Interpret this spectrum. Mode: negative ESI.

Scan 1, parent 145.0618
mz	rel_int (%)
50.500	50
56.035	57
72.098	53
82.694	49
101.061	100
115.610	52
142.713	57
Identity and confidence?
C5H9N2O3-; most likely C5H10N2O3 as [M-H]-. No structure assigned. Much of the strong signal is not assigned to this ion. The spectrum may be mixed. RT 8.9 min. Energy setting: 40.

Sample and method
Acquired on: Thermo Q Exactive HF-X Orbitrap
Study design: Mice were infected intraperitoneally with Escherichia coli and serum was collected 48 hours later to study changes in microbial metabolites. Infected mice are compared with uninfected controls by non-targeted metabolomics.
Method: negative ion data-dependent MS/MS
Run type: pooled QC
Sample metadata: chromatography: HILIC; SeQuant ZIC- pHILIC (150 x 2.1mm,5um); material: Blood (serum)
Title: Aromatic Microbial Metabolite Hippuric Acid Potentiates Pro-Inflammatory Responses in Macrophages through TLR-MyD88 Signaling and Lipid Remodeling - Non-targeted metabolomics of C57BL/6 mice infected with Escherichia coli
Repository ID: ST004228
